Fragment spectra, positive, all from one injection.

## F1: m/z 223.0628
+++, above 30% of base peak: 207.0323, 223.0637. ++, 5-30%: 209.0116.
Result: Reads as siloxane background ion. A better scan would help confirm this. Elutes at 498 s.

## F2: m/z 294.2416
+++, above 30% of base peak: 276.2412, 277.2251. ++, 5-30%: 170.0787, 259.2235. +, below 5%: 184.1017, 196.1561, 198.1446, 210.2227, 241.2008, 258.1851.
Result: Ion formula C18H32NO2+; adduct and structure open. A better scan would help confirm this. Some main peaks are unassigned, so the spectrum may be mixed. Elutes at 397 s.

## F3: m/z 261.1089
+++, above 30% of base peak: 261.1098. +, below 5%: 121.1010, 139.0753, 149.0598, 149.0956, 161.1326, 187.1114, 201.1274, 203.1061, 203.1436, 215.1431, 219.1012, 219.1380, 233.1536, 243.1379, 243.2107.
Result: Ion formula probably C13H18NaO4+. Another ion of the same compound would help confirm this. Elutes at 387 s.

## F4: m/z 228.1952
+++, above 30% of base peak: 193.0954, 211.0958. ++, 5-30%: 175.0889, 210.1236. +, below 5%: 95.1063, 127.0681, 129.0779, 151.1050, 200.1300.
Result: Ion formula probably C13H26NO2+. A better scan would help confirm this. Some main peaks are unassigned, so the spectrum may be mixed. Elutes at 359 s.

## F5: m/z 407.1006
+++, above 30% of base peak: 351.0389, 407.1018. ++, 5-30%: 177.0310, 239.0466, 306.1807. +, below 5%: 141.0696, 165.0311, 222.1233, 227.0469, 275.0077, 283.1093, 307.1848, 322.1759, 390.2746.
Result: Ion formula probably C16H25O8P2+. Elutes at 557 s.
Peaks: 165.0311 = C5H10O4P+; 177.0310 = C6H10O4P+; 239.0466 = C11H12O4P+; 275.0077 = C6H13O8P2+; 351.0389 = C12H17O8P2+ (C4H8 lost); 407.1018 = C16H25O8P2+ precursor
Ranked candidates for C16H24O8P2 [M+H]+: 0.14 COP1(=O)OCC2(CO1)COP(=O)(Oc1ccc(C(C)(C)C)cc1)OC2 (in silico); 0.86 none of these

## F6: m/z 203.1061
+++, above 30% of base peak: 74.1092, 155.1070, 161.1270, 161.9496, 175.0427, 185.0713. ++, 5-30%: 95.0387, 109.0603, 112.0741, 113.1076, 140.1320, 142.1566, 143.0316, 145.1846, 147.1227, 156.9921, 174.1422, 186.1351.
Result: Small ions: 155.1070 C9H15O2+, 113.1076 C6H13N2+. Formula: undetermined. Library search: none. Elutes at 384 s.

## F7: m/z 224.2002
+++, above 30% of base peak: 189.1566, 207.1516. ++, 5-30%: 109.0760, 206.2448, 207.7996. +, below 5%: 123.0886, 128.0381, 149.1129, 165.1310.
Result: Ion formula probably C14H26NO+. A better scan would help confirm this. Some main peaks are unassigned, so the spectrum may be mixed. Elutes at 391 s.

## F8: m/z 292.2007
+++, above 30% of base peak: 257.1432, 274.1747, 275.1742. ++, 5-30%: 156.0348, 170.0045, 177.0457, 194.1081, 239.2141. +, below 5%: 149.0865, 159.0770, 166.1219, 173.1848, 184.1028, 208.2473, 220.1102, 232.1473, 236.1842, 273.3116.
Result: Ion formula probably C16H26N3O2+. Some main peaks are unassigned, so the spectrum may be mixed. Elutes at 407 s.

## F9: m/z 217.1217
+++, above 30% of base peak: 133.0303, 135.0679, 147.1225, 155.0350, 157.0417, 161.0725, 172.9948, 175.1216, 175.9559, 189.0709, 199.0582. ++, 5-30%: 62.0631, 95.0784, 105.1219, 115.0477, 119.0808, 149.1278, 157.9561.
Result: Ion formula C14H17O2+; adduct and structure open. A better scan would help confirm this. Some main peaks are unassigned, so the spectrum may be mixed. Elutes at 526 s.

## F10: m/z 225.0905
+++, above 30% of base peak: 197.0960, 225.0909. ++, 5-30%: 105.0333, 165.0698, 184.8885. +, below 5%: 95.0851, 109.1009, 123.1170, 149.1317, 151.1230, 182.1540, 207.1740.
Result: Tentatively methyl 2-hydroxy-2,2-diphenylacetate, COC(=O)C(O)(c1ccccc1)c1ccccc1 (C15H14O3, [M+H-H2O]+). Elutes at 560 s.
Peaks: 105.0333 = C7H5O+; 165.0698 = C13H9+ (C2H4O2 lost); 197.0960 = C14H13O+ (CO lost); 225.0909 = C15H13O2+ precursor
Ranked candidates for C15H14O3 [M+H-H2O]+: 0.67 methyl 2-hydroxy-2,2-diphenylacetate, COC(=O)C(O)(c1ccccc1)c1ccccc1; 0.33 none of these

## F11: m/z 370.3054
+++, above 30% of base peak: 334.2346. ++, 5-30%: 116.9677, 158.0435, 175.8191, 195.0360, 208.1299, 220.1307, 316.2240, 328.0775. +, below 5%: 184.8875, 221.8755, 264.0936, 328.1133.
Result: Ion formula probably C20H40N3O3+. A better scan would help confirm this. Some main peaks are unassigned, so the spectrum may be mixed. Elutes at 515 s.

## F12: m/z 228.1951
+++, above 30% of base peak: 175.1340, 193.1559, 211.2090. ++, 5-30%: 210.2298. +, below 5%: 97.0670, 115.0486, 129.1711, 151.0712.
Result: Ion formula probably C13H26NO2+. Elutes at 425 s.

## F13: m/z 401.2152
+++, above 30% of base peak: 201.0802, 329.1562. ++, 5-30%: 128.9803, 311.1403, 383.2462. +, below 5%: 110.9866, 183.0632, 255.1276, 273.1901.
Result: Ion formula C20H33O8+; adduct and structure open. A better scan would help confirm this. Some main peaks are unassigned, so the spectrum may be mixed. Elutes at 428 s.

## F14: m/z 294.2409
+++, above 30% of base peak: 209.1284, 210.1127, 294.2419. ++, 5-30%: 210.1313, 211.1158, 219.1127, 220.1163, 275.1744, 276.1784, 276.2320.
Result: Ion formula probably C18H32NO2+. A better scan would help confirm this. Elutes at 473 s.

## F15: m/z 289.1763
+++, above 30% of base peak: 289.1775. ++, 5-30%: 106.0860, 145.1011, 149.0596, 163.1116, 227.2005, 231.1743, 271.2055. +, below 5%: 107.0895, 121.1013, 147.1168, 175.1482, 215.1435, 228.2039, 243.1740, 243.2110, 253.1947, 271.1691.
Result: Small ions: 163.1116 C11H15O+, 147.1168 C11H15+, 121.1013 C9H13+, 106.0860 C4H12NO2+. Formula: undetermined. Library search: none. Elutes at 574 s.

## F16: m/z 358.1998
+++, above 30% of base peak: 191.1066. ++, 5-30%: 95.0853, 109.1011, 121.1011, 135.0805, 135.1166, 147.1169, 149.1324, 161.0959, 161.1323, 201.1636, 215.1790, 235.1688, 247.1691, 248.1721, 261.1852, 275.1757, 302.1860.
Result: Likely Bisphenol A diglycidyl ether, CC(C)(c1ccc(OCC2CO2)cc1)c1ccc(OCC2CO2)cc1 (C21H24O4, [M+NH4]+). Likely class: Benzene and substituted derivatives. A better scan would help confirm this. Elutes at 568 s.
Peaks: 95.0853 = C7H11+; 109.1011 = C8H13+; 121.1011 = C9H13+; 135.0805 = C9H11O+; 135.1166 = C10H15+; 147.1169 = C11H15+; 149.1324 = C11H17+; 161.0959 = C11H13O+; 161.1323 = C12H17+; 191.1066 = C12H15O2+; 201.1636 = C15H21+; 215.1790 = C16H23+; 235.1688 = C15H23O2+; 247.1691 = C16H23O2+; 261.1852 = C17H25O2+ (C4H3NO2 lost)
Ranked candidates for C21H24O4 [M+NH4]+: 0.81 Bisphenol A diglycidyl ether, CC(C)(c1ccc(OCC2CO2)cc1)c1ccc(OCC2CO2)cc1; 0.19 none of these

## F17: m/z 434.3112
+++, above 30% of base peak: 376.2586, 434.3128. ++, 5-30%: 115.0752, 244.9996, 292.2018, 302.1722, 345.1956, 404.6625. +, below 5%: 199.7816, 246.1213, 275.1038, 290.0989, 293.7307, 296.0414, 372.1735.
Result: Ion formula probably C23H40N5O3+. A better scan would help confirm this. Elutes at 411 s.
Peaks: 115.0752 = C6H11O2+; 292.2018 = C16H26N3O2+; 376.2586 = C21H34N3O3+ (C2H6N2 lost); 434.3128 = C23H40N5O3+ precursor

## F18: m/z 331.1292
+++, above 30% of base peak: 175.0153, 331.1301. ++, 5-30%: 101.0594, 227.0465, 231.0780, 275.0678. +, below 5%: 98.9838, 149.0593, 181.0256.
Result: Ion formula probably C15H24O6P+. Elutes at 565 s.
Peaks: 101.0594 = C5H9O2+; 175.0153 = C6H8O4P+; 227.0465 = C10H12O4P+; 231.0780 = C10H16O4P+; 275.0678 = C11H16O6P+ (C4H8 lost); 331.1301 = C15H24O6P+ precursor
Ranked candidates for C15H23O6P [M+H]+: 0.15 CCCCOP(=O)(OCC1(CO)COC1)Oc1ccccc1 (in silico); 0.85 none of these

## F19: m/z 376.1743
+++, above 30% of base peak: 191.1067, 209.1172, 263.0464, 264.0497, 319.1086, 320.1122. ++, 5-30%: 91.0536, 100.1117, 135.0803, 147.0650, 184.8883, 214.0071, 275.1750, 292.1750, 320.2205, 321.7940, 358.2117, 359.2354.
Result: Ion formula probably C20H26NO6+. A better scan would help confirm this. Elutes at 350 s.
Peaks: 91.0536 = C7H7+; 135.0803 = C9H11O+; 147.0650 = C6H11O4+; 191.1067 = C12H15O2+; 209.1172 = C12H17O3+; 264.0497 = C12H10NO6+; 320.1122 = C16H18NO6+ (C4H8 lost)

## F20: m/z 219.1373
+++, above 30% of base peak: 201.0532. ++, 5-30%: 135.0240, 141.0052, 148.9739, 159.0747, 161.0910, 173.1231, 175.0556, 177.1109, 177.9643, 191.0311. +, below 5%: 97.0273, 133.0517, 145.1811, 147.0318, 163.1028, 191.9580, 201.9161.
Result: Ion formula C14H19O2+; adduct and structure open. A better scan would help confirm this. Some main peaks are unassigned, so the spectrum may be mixed. Elutes at 379 s.

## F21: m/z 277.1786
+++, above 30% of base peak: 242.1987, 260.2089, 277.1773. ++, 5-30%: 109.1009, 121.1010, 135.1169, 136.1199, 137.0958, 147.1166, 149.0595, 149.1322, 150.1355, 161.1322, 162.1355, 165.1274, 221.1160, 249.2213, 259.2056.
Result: Ion C17H25O3+, likely [M+H]+ of C17H24O3; structure open. Elutes at 544 s.

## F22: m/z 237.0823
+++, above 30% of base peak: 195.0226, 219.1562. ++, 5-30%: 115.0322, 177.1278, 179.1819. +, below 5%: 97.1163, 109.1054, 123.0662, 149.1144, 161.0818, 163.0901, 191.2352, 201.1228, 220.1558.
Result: Likely calcium adduct ion: CaC8H21O3S+. A better scan would help confirm this. Elutes at 363 s.

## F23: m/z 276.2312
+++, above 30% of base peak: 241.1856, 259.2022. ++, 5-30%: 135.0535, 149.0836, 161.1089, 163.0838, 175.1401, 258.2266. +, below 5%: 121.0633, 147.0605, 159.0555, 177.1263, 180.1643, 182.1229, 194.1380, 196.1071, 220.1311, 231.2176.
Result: Ion formula C18H30NO+; adduct and structure open. A better scan would help confirm this. Elutes at 555 s.

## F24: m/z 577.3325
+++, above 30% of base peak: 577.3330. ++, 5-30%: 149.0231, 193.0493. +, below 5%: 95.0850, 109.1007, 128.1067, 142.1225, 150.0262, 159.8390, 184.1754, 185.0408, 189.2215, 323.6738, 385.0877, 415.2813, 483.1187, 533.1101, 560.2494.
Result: Ion formula probably C30H50NaO9+. A better scan would help confirm this. Elutes at 575 s.
Peaks: 95.0850 = C7H11+; 109.1007 = C8H13+; 149.0231 = C8H5O3+; 193.0493 = C10H9O4+; 415.2813 = C24H40NaO4+; 577.3330 = C30H50NaO9+ precursor

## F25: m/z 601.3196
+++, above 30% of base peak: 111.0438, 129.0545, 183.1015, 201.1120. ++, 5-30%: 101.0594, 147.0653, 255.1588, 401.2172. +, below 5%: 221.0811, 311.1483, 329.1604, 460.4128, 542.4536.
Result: Likely (AA-BD)3 cyclic, O=C1CCCCC(=O)OCCCCOC(=O)CCCCC(=O)OCCCCOC(=O)CCCCC(=O)OCCCCO1 (C30H48O12, [M+H]+). Likely class: Carboxylic acids and derivatives. Elutes at 541 s.
Peaks: 101.0594 = C5H9O2+; 111.0438 = C6H7O2+; 129.0545 = C6H9O3+; 147.0653 = C6H11O4+; 183.1015 = C10H15O3+; 201.1120 = C10H17O4+; 255.1588 = C14H23O4+; 401.2172 = C20H33O8+
Ranked candidates for C30H48O12 [M+H]+: 0.81 (AA-BD)3 cyclic, O=C1CCCCC(=O)OCCCCOC(=O)CCCCC(=O)OCCCCOC(=O)CCCCC(=O)OCCCCO1; 0.19 none of these

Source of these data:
Organism: Homo sapiens
Mass spectrometer: LTQ Orbitrap Velos
Time: 7 hours
Method: lipidomics, positive mode
Treatment: icMERS-CoV infection
Material: Calu-3 2B4 cells
Dataset: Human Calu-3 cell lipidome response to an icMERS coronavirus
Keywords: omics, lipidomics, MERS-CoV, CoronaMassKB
